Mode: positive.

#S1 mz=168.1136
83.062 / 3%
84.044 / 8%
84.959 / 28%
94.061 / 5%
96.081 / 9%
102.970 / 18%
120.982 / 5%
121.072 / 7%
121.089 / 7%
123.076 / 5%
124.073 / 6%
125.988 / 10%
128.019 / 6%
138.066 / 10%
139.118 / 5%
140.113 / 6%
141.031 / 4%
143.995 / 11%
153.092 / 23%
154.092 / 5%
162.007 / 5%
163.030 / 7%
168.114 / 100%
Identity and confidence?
Ion formula C8H14N3O+; adduct and structure open. This scan alone may not settle the call. Eluted at 1.2 min.

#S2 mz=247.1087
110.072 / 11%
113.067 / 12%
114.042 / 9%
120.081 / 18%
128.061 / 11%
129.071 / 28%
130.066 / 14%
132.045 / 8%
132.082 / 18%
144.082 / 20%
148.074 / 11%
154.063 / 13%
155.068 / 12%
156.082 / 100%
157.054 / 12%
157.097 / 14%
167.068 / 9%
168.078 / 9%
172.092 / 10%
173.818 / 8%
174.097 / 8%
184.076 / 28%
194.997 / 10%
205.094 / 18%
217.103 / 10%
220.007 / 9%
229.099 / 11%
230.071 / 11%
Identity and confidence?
C13H15N2O3+; most likely C13H14N2O3 as [M+H]+. No structure assigned. Eluted at 1.3 min.
Annotated peaks: 120.081: C8H10N+ | 129.071: C10H9+ | 130.066: C9H8N+ | 132.045: C8H6NO+ | 144.082: C10H10N+ | 154.063: C8H10O3+• | 156.082: C11H10N+ loss of C2H5NO3 | 157.054: C10H7NO+• | 184.076: C12H10NO+ loss of CH5NO2 | 229.099: C13H13N2O2+ loss of H2O

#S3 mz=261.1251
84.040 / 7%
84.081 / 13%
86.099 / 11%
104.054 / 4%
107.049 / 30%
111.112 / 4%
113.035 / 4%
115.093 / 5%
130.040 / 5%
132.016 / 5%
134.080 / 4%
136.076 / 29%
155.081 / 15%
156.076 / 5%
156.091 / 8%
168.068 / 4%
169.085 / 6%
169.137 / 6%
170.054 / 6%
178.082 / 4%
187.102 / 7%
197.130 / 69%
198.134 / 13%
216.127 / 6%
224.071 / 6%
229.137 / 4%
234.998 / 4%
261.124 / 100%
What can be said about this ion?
Best ion formula, uncertain: C14H17N2O3+. Eluted at 1.3 min.

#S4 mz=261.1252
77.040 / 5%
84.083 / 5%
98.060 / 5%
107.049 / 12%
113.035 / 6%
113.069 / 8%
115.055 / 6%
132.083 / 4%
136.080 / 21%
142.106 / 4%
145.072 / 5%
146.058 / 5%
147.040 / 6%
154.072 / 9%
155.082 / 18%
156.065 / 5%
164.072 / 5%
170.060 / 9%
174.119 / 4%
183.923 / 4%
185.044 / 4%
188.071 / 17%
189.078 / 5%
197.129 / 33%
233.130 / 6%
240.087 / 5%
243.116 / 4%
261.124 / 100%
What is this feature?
Ion formula C14H17N2O3+; adduct and structure open. This scan alone may not settle the call. Eluted at 1.3 min.

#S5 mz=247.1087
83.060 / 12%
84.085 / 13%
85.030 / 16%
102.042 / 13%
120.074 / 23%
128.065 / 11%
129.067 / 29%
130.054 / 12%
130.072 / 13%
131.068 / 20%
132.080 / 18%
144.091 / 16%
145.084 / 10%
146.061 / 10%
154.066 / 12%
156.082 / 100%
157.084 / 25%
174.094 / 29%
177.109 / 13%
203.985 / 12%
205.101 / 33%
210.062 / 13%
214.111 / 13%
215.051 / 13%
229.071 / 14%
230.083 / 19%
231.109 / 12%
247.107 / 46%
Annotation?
Best ion formula, uncertain: C13H15N2O3+. Eluted at 1.3 min.

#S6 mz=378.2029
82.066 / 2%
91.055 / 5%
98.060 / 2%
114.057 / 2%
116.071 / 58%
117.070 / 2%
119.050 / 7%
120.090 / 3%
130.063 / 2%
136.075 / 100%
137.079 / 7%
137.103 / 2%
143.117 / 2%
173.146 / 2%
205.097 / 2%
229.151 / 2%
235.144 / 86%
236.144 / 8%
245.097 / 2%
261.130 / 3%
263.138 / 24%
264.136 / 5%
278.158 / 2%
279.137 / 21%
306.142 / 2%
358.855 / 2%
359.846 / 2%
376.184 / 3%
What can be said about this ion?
[M+H]+ of C19H27N3O5; a weak lead is Tyr-Val-Pro, CC(C)C(NC(=O)C(N)Cc1ccc(O)cc1)C(=O)N1CCCC1C(=O)O or something close to it. Class: Carboxylic acids and derivatives. Eluted at 1.3 min.
Structure candidates for C19H27N3O5 [M+H]+, most likely first: Tyr-Val-Pro, CC(C)C(NC(=O)C(N)Cc1ccc(O)cc1)C(=O)N1CCCC1C(=O)O, p=69% | Val-Tyr-Pro, CC(C)C(N)C(=O)NC(Cc1ccc(O)cc1)C(=O)N1CCCC1C(=O)O, p=12% | not listed, p=19%
Annotated peaks: 91.055: C7H7+ | 116.071: C5H10NO2+ | 119.050: C8H7O+ | 136.075: C8H10NO+ | 235.144: C13H19N2O2+ | 263.138: C14H19N2O3+ | 279.137: C17H17N3O+•

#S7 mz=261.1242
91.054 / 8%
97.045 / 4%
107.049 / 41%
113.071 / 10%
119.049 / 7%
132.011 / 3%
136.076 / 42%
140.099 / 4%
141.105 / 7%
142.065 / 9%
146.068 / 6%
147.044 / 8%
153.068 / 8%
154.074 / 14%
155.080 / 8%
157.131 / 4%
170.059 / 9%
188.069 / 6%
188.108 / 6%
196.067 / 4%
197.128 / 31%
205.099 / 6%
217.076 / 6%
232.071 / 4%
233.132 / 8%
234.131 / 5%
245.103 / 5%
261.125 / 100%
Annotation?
[M+H]+ of C14H16N2O3; probably cyclo(tyrosyl-prolyl), O=C1NC(Cc2ccc(O)cc2)C(=O)N2CCCC12 or a near isomer. Eluted at 1.3 min.
Structure candidates for C14H16N2O3 [M+H]+, most likely first: cyclo(tyrosyl-prolyl), O=C1NC(Cc2ccc(O)cc2)C(=O)N2CCCC12, p=88% | not listed, p=12%
Annotated peaks: 91.054: C7H7+ | 107.049: C7H7O+ | 113.071: C5H9N2O+ | 119.049: C8H7O+ | 136.076: C8H10NO+ | 142.065: C10H8N+ | 147.044: C9H7O2+ | 154.074: C7H10N2O2+• | 188.108: C12H14NO+ loss of C2H3NO2 | 245.103: C14H15NO3+• | 261.125: precursor

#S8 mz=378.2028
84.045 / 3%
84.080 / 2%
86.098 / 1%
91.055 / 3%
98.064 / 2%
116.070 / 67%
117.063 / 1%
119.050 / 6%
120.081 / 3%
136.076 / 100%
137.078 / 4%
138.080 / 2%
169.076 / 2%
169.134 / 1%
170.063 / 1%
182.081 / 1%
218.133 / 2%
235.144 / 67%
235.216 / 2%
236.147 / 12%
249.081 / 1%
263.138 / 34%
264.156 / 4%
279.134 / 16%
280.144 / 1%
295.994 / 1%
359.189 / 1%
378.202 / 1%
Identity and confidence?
[M+H]+ of C19H27N3O5; a weak lead is Tyr-Val-Pro, CC(C)C(NC(=O)C(N)Cc1ccc(O)cc1)C(=O)N1CCCC1C(=O)O or something close to it. Class: Carboxylic acids and derivatives. Eluted at 1.3 min.
Structure candidates for C19H27N3O5 [M+H]+, most likely first: Val-Tyr-Pro, CC(C)C(N)C(=O)NC(Cc1ccc(O)cc1)C(=O)N1CCCC1C(=O)O, p=27% | Tyr-Val-Pro, CC(C)C(NC(=O)C(N)Cc1ccc(O)cc1)C(=O)N1CCCC1C(=O)O, p=20% | not listed, p=53%
Annotated peaks: 116.070: C5H10NO2+ | 119.050: C8H7O+ | 136.076: C8H10NO+ | 235.144: C13H19N2O2+ | 263.138: C14H19N2O3+ | 279.134: C14H19N2O4+ loss of C5H9NO | 378.202: precursor

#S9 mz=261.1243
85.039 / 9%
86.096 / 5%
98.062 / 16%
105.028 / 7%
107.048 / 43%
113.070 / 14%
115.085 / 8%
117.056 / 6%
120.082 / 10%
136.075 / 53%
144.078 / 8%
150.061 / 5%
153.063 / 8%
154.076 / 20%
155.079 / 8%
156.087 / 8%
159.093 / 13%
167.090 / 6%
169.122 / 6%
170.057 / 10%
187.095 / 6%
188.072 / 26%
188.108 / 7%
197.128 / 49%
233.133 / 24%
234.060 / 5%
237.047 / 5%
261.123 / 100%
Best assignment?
[M+H]+ of C14H16N2O3; a weak lead is cyclo(tyrosyl-prolyl), O=C1NC(Cc2ccc(O)cc2)C(=O)N2CCCC12 or something close to it. Eluted at 1.3 min.

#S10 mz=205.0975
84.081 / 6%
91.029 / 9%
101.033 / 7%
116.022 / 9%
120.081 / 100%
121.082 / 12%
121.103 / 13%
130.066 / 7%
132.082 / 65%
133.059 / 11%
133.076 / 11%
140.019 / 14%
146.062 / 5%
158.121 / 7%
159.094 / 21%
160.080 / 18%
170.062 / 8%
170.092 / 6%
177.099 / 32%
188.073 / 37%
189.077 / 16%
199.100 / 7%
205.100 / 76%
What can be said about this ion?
Neutral losses: NH3 to 188.073. Low-mass fragments fit 132.082 C9H10N+, 130.066 C9H8N+, 120.081 C8H10N+, 84.081 C5H10N+. Possible markers: 120.081 (phenylalanine immonium). No formula scored well. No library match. Eluted at 1.4 min.

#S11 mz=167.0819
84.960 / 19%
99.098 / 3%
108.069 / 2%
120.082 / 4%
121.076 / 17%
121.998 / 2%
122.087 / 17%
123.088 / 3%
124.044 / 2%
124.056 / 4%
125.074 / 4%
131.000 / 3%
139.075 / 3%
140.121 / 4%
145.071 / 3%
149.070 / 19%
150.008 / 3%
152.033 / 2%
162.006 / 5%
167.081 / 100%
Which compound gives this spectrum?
Best ion formula, uncertain: C8H11N2O2+. This scan alone may not settle the call. Eluted at 1.4 min.

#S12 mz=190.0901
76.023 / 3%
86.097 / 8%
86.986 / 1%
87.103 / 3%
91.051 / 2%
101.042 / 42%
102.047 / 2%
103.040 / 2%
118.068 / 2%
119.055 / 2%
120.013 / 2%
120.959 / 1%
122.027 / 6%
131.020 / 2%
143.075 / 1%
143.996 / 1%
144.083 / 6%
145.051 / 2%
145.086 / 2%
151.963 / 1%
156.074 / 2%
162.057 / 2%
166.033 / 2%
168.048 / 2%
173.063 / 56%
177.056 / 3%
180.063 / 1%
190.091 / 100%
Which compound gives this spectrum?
[M+H]+ of C8H15NO2S; best candidate, uncertain: 2-(2-methylpropyl)-1,3-thiazolidine-4-carboxylic acid, CC(C)CC1NC(C(=O)O)CS1. Eluted at 1.4 min.
Structure candidates for C8H15NO2S [M+H]+, most likely first: 2-(2-methylpropyl)-1,3-thiazolidine-4-carboxylic acid, CC(C)CC1NC(C(=O)O)CS1, p=62% | 2-butan-2-yl-1,3-thiazolidine-4-carboxylic acid, CCC(C)C1NC(C(=O)O)CS1, p=5% | not listed, p=33%
Annotated peaks: 76.023: C2H6NS+ | 86.097: C5H12N+ | 101.042: C5H9S+ loss of C3H7NO2 | 122.027: C3H8NO2S+ loss of C5H8 | 173.063: C8H13O2S+ loss of NH3 | 190.091: precursor

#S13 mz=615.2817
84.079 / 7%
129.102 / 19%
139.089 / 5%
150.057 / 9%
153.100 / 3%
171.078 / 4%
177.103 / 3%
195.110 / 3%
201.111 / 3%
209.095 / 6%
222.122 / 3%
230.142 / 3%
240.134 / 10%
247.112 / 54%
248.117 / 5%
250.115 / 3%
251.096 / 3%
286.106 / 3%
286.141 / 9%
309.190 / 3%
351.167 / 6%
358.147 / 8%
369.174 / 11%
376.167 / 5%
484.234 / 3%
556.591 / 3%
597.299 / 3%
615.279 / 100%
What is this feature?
C26H43N6O9S+; most likely C26H42N6O9S as [M+H]+. No structure assigned. Eluted at 1.4 min.
Structure candidates for C26H42N6O9S [M+H]+, most likely first: CSCCC(NC(=O)C1CCCN1C(=O)C(CCC(=O)O)NC(=O)C(CCCCN)NC(=O)C1CCC(=O)N1)C(=O)O (in silico), p=23% | not listed, p=77%
Annotated peaks: 129.102: C6H13N2O+ | 150.057: C8H8NO2+ | 171.078: C7H11N2O3+ | 177.103: C10H13N2O+ | 195.110: C5H15N4O4+ | 230.142: C12H16N5+ | 250.115: C7H16N5O5+ | 286.141: C12H20N3O5+ | 615.279: precursor

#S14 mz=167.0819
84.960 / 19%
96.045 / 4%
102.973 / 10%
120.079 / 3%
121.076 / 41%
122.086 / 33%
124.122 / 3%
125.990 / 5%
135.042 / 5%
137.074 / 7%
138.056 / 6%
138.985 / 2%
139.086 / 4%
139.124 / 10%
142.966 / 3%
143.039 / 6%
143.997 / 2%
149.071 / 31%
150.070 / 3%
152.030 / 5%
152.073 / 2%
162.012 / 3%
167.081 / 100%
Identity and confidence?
Best ion formula, uncertain: C8H11N2O2+. This scan alone may not settle the call. Eluted at 1.4 min.

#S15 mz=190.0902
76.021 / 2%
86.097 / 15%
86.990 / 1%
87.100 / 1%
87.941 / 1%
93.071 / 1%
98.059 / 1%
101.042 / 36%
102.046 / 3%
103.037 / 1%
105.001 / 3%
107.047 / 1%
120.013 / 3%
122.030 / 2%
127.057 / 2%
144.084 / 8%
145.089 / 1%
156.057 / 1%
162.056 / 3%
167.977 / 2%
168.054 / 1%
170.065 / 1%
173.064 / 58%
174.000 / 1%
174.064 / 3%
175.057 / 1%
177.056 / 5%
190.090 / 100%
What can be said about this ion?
[M+H]+ of C8H15NO2S; best candidate, uncertain: 2-(2-methylpropyl)-1,3-thiazolidine-4-carboxylic acid, CC(C)CC1NC(C(=O)O)CS1. Class: Carboxylic acids and derivatives. Eluted at 1.4 min.
Structure candidates for C8H15NO2S [M+H]+, most likely first: 2-(2-methylpropyl)-1,3-thiazolidine-4-carboxylic acid, CC(C)CC1NC(C(=O)O)CS1, p=65% | 2-butan-2-yl-1,3-thiazolidine-4-carboxylic acid, CCC(C)C1NC(C(=O)O)CS1, p=5% | not listed, p=30%
Annotated peaks: 76.021: C2H6NS+ | 86.097: C5H12N+ | 101.042: C5H9S+ loss of C3H7NO2 | 105.001: C3H5O2S+ loss of C5H11N | 144.084: C7H14NS+ loss of CH2O2 | 173.064: C8H13O2S+ loss of NH3 | 190.090: precursor

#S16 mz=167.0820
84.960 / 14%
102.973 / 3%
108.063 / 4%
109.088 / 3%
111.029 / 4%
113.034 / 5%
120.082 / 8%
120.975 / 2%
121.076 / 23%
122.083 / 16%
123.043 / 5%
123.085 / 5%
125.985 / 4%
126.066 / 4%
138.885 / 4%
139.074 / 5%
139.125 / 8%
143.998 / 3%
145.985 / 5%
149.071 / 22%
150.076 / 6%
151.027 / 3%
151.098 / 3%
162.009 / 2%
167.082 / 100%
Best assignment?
C8H11N2O2+; most likely C8H10N2O2 as [M+H]+. No structure assigned. Eluted at 1.4 min.

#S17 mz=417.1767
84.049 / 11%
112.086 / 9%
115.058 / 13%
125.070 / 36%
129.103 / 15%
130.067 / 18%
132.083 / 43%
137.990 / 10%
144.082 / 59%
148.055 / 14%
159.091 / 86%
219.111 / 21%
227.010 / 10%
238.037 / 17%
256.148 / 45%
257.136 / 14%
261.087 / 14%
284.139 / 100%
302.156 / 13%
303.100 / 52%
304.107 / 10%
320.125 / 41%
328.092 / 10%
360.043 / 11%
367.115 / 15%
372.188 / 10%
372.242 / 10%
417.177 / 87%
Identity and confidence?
C20H25N4O6+; most likely C20H24N4O6 as [M+H]+. No structure assigned. Eluted at 1.5 min.
Structure candidates for C20H24N4O6 [M+H]+, most likely first: O=C(O)CC(NC(=O)C(Cc1c[nH]c2ccccc12)NC(=O)C1CCCN1)C(=O)O, p=19% | CC=C(NC(=O)C(CCC(=O)O)NC(=O)C(N)Cc1c[nH]c2ccccc12)C(=O)O (in silico), p=3% | not listed, p=78%
Annotated peaks: 112.086: C5H10N3+ | 125.070: C6H9N2O+ | 129.103: C6H13N2O+ | 144.082: C10H10N+ | 238.037: C10H8NO6+ | 256.148: C17H20O2+• | 261.087: C13H13N2O4+ | 284.139: C16H18N3O2+ | 303.100: C15H15N2O5+ | 304.107: C18H14N3O2+ | 320.125: C15H18N3O5+ loss of C5H7NO | 328.092: C16H14N3O5+ loss of C4H11NO | 367.115: C19H17N3O5+• | 417.177: precursor

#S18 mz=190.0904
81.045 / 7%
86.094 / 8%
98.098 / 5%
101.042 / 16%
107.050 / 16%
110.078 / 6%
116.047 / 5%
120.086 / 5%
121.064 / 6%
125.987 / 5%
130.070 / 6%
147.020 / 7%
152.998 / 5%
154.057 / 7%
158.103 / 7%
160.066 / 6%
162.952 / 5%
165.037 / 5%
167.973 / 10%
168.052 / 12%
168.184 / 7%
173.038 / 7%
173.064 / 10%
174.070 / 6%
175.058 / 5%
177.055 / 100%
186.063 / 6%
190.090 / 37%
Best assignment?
Ion formula C8H16NO2S+; adduct and structure open. This scan alone may not settle the call. Some main peaks are unassigned, so the spectrum may be mixed. Eluted at 1.5 min.

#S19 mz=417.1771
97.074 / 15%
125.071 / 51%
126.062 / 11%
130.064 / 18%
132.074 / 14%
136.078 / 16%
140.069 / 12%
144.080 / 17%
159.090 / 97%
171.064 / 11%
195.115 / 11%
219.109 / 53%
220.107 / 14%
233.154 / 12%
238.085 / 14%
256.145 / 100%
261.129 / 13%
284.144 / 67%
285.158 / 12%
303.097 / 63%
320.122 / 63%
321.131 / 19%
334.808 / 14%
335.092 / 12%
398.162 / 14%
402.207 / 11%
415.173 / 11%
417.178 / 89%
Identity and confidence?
C20H25N4O6+; most likely C20H24N4O6 as [M+H]+. No structure assigned. Eluted at 1.5 min.
Structure candidates for C20H24N4O6 [M+H]+, most likely first: O=C(O)CC(NC(=O)C(Cc1c[nH]c2ccccc12)NC(=O)C1CCCN1)C(=O)O, p=14% | NC(Cc1c[nH]c2ccccc12)C(=O)N1CCCC1C(=O)NC(CC(=O)O)C(=O)O, p=4% | not listed, p=82%
Annotated peaks: 125.071: C6H9N2O+ | 130.064: C9H8N+ | 140.069: C5H8N4O+• | 144.080: C10H10N+ | 219.109: C7H15N4O4+ | 233.154: C15H21O2+ | 256.145: C15H18N3O+ | 303.097: C15H15N2O5+ | 320.122: C15H18N3O5+ loss of C5H7NO | 321.131: C15H19N3O5+• | 335.092: C18H13N3O4+• | 398.162: C20H22N4O5+•

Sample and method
Source given for the study: Homo sapiens
Acquired on: maXis
Preparation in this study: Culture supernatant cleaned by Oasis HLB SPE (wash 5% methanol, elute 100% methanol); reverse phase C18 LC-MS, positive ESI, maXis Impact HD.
Run details: medium: reinforced clostridial medium; strain: Prevotella denticola DNF00960; method: C18 reverse phase, positive ESI, maXis Impact HD; material: culture supernatant; extract: SPE, 100% methanol elution; setting: anaerobic
Data set: HMP cultures full set
